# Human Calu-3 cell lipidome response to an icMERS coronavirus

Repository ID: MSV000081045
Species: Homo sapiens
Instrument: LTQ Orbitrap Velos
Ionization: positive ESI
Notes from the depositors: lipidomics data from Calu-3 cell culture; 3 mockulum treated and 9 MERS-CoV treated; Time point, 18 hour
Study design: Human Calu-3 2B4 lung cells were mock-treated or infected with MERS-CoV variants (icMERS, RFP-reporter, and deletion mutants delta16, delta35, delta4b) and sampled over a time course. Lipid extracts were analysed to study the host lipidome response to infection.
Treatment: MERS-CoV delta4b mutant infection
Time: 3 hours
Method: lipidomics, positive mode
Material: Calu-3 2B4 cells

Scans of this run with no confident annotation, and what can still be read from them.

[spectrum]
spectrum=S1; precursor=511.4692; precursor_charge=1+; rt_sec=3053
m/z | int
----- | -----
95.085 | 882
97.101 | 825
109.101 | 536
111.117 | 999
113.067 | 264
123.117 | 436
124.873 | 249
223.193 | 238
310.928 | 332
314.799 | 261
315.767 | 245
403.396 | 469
Main product ions: 111.117 C8H15+, 97.101 C7H13+, 95.085 C7H11+. Tentative composition C32H63O4+.

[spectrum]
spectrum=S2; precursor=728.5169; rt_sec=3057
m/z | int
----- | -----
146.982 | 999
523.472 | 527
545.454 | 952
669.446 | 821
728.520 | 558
Peaks explained: 669.446 C35H67NaO8P+, 146.982 C2H5NaO4P+. C38H76NNaO8P+; most likely C38H76NO8P as [M+Na]+. No structure assigned. Likely class: Glycerophospholipids.

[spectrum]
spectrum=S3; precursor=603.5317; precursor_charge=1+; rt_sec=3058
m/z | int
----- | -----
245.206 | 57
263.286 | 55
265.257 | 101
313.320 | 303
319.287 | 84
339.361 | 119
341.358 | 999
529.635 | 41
Ion formula C39H71O4+; adduct and structure open. This scan alone may not settle the call. Much of the strong signal is not assigned to this ion.

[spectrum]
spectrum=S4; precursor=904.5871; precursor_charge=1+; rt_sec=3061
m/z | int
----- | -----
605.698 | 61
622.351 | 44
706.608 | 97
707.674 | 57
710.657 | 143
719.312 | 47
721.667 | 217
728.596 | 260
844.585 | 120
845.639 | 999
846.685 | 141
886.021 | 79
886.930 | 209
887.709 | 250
Tentative composition C47H87NO13P+. Much of the strong signal is not assigned to this ion.

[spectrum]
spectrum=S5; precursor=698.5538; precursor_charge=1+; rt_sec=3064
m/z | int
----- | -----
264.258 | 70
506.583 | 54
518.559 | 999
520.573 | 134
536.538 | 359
Ion formula C40H76NO8+; adduct and structure open. This scan alone may not settle the call.

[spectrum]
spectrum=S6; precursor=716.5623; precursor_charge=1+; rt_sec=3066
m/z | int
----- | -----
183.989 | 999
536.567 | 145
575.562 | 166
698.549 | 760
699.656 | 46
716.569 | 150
Tentative composition C40H78NO9+. This scan alone may not settle the call.

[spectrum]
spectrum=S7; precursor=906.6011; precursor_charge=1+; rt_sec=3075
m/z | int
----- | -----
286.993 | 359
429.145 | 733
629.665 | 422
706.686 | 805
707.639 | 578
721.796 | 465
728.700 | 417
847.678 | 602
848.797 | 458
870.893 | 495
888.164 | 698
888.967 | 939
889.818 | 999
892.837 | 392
Tentative composition C47H89NO13P+. This scan alone may not settle the call. Much of the strong signal is not assigned to this ion.

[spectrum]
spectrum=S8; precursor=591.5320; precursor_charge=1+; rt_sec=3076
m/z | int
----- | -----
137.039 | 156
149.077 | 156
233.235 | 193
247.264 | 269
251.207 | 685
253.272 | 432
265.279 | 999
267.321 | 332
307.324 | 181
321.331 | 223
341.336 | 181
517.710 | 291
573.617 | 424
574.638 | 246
Ion formula C38H71O4+; adduct and structure open. This scan alone may not settle the call.
